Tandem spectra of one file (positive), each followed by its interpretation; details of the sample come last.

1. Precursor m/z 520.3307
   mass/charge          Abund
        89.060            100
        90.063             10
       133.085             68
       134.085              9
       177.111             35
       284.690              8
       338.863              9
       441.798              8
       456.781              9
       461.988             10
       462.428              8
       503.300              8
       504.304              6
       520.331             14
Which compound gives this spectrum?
Tentative composition C22H50NO12+. This ion alone may not settle the call. RT = 11.4 min.
Peak assignments: 89.060 C4H9O2+; 133.085 C6H13O3+; 177.111 C8H17O4+; 520.331 precursor

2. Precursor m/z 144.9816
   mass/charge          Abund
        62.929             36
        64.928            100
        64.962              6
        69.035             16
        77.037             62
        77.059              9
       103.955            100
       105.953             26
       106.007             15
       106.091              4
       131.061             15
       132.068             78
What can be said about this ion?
Likely inorganic or metal-containing ion. RT = 11.4 min

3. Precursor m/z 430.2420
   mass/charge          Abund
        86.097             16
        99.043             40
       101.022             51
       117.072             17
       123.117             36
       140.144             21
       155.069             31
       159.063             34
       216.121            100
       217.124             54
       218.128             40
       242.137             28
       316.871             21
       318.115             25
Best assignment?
Tentatively COC(=O)CCC(=O)OCCN1C(C)(C)CC(OC(=O)CCC(=O)OC)CC1(C)C (C21H35NO8, [M+H]+). A better scan would help confirm this. RT = 11.4 min.
Possible structures for C21H35NO8 [M+H]+ (probability): COC(=O)CCC(=O)OCCN1C(C)(C)CC(OC(=O)CCC(=O)OC)CC1(C)C, p=0.54; not listed, p=0.46
Peak assignments: 99.043 C5H7O2+; 101.022 C4H5O3+; 123.117 C9H15+; 216.121 C10H18NO4+; 218.128 C14H18O2+•; 242.137 C12H20NO4+ (loss of C9H16O4)

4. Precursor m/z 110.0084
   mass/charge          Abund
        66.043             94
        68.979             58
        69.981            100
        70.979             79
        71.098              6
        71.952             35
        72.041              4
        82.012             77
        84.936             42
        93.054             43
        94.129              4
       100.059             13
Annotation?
Likely inorganic or metal-containing ion. A better scan would help confirm this. RT = 11.4 min

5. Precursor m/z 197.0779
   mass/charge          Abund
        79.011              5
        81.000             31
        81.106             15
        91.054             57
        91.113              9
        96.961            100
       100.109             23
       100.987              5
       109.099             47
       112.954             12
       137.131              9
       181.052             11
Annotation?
Tentative composition C8H14NaO4+. A better scan would help confirm this. Some main peaks are unassigned, so the spectrum may be mixed. RT = 11.4 min

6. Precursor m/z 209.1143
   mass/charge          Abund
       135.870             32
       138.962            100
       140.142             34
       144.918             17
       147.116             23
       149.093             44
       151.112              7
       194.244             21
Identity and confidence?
Tentative composition C10H18NaO3+. A better scan would help confirm this. Some main peaks are unassigned, so the spectrum may be mixed. RT = 11.5 min

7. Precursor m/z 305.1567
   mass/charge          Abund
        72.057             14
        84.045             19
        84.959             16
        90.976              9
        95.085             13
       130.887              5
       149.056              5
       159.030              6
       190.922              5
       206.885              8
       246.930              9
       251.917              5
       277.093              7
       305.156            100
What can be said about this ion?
No annotation. RT = 11.5 min

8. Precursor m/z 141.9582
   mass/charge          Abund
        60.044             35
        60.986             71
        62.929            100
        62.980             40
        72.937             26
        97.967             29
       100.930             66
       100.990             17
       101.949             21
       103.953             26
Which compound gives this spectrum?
Likely inorganic or metal-containing ion. RT = 11.5 min

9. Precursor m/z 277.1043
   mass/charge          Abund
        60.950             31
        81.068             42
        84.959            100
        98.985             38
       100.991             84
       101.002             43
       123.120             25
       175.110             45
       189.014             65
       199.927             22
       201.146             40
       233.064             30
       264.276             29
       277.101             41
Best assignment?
Tentative composition C13H18NaO5+. A better scan would help confirm this. Some main peaks are unassigned, so the spectrum may be mixed. RT = 11.5 min

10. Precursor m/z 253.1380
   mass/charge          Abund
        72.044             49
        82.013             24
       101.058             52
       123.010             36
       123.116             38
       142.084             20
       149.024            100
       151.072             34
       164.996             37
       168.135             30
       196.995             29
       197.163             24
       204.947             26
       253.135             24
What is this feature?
Unknown. RT = 11.5 min

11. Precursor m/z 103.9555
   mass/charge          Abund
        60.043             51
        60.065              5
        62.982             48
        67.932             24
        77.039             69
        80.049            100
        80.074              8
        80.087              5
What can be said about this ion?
Likely inorganic or metal-containing ion. A better scan would help confirm this. RT = 11.6 min

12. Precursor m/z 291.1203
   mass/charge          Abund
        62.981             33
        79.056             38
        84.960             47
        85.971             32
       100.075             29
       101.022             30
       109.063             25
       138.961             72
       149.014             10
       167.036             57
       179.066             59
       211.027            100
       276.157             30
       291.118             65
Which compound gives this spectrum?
Not annotated. RT = 11.6 min

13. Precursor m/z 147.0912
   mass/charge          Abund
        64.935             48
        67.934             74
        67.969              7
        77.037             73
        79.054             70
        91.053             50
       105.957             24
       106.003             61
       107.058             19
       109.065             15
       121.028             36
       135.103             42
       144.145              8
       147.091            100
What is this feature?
Tentative composition C9H11N2+. A better scan would help confirm this. Some main peaks are unassigned, so the spectrum may be mixed. RT = 11.7 min

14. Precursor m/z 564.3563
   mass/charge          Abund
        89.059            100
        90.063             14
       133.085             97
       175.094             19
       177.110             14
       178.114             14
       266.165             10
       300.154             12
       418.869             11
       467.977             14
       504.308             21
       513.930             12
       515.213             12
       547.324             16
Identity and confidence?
Likely dodecaethylene glycol, OCCOCCOCCOCCOCCOCCOCCOCCOCCOCCOCCOCCO (C24H50O13, [M+NH4]+). RT = 11.7 min.
Possible structures for C24H50O13 [M+NH4]+ (probability): dodecaethylene glycol, OCCOCCOCCOCCOCCOCCOCCOCCOCCOCCOCCOCCO, p=0.79; not listed, p=0.21
Peak assignments: 89.059 C4H9O2+ from *CCOCCO; 133.085 C6H13O3+ from *CCOCCOCCO; 266.165 C19H22O+•

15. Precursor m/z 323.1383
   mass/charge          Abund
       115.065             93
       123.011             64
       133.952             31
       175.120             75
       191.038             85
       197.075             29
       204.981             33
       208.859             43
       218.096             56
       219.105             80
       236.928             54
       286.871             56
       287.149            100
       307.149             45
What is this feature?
Unassigned. RT = 11.7 min

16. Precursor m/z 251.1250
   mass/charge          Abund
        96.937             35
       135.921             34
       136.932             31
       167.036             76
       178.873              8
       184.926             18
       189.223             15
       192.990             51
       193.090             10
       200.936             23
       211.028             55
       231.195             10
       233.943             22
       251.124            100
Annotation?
Tentative composition C12H20NaO4+. A better scan would help confirm this. Some main peaks are unassigned, so the spectrum may be mixed. RT = 11.7 min

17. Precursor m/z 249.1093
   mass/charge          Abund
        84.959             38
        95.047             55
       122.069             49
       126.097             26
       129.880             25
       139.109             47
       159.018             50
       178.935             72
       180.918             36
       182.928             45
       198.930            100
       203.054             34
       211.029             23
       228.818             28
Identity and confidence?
Tentative composition C12H18NaO4+. A better scan would help confirm this. Some main peaks are unassigned, so the spectrum may be mixed. RT = 11.7 min

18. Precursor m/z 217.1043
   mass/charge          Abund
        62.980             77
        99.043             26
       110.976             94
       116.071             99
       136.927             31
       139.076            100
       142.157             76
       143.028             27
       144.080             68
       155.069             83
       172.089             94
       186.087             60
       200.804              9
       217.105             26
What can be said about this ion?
No annotation. RT = 11.8 min

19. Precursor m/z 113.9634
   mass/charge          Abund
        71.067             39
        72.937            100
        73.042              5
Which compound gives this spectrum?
Likely inorganic or metal-containing ion. A better scan would help confirm this. RT = 11.8 min

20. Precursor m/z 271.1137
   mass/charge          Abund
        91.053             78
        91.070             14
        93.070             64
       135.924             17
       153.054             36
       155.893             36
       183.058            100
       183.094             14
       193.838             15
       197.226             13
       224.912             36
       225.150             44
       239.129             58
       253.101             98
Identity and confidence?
Losses from the precursor: H2O to 253.101. RT = 11.8 min

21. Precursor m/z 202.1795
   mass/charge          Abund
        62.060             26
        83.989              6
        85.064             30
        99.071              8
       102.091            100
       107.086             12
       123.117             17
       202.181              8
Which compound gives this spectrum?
Ion formula C11H24NO2+; adduct and structure open. A better scan would help confirm this. RT = 11.8 min.
Possible structures for C11H23NO2 [M+H]+ (probability): 4-Hydroxy-1-(2-hydroxyethyl)-2,2,6,6-tetramethylpiperidine, CC1(C)CC(O)CC(C)(C)N1CCO, p=0.16; N-(2-hydroxyethyl)nonanamide, CCCCCCCCC(=O)NCCO, p=0.03; not listed, p=0.81
Peak assignments: 62.060 C2H8NO+ (loss of C9H16O); 85.064 C5H9O+ (loss of C6H15NO); 102.091 C5H12NO+ (loss of C6H12O); 123.117 C9H15+ (loss of C2H9NO2); 202.181 precursor

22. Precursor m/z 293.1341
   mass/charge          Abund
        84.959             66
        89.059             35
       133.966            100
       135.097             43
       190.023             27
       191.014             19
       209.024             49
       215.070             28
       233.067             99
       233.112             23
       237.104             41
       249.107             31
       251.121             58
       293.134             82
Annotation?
Losses from the precursor: C2H4O2 to 233.112. RT = 11.8 min

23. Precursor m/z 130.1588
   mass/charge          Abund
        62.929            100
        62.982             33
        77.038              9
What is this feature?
Ion formula C8H20N+; adduct and structure open. Some main peaks are unassigned, so the spectrum may be mixed. RT = 11.9 min

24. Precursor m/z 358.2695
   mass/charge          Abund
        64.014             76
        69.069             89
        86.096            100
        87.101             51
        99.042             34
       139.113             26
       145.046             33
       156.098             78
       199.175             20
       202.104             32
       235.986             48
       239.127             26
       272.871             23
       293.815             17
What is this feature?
Tentative composition C18H36N3O4+. Some main peaks are unassigned, so the spectrum may be mixed. RT = 11.9 min

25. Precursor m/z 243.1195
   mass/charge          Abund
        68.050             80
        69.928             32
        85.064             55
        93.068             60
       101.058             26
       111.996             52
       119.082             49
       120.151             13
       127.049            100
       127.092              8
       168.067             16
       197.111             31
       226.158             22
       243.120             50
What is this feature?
No annotation. RT = 11.9 min

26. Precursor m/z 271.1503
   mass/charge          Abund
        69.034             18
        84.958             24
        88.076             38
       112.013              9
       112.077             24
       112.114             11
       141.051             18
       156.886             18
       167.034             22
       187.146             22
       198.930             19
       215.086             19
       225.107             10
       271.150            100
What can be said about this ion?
Losses from the precursor: C2H6O to 225.107, C4H8 to 215.086. RT = 11.9 min

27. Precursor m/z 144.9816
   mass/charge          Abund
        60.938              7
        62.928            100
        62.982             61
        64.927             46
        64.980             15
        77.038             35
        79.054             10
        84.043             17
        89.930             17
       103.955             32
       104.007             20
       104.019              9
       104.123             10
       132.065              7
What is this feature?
Likely inorganic or metal-containing ion. RT = 11.9 min

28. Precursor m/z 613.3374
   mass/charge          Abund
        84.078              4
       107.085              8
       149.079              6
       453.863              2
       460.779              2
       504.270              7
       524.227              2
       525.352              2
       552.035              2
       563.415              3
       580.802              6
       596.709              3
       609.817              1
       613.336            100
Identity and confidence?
Tentative composition C26H54NaO14+. This ion alone may not settle the call. RT = 11.9 min

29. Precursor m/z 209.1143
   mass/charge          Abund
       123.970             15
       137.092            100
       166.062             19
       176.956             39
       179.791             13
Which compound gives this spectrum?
Likely formula C10H18O3 ([M+Na]+, ion C10H18NaO3+). RT = 11.9 min.
Peak assignments: 137.092 C7H14NaO+ (loss of C3H4O2)

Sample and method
Organism: Homo sapiens
Instrument: 6540 Q-TOF LC/MS
Preparation in this study: Intracellular metabolites extracted with cold acetonitrile/water and methanol:ACN:water; HSS T3 C18 reversed-phase UPLC, Agilent 6540 Q-TOF, positive mode, data-dependent MS/MS.
Treatment: anti-CD3/CD28 antibodies
Material: MAIT cells (CD161+ TCR Va7.2+), intracellular extract
Time: 16 h
Data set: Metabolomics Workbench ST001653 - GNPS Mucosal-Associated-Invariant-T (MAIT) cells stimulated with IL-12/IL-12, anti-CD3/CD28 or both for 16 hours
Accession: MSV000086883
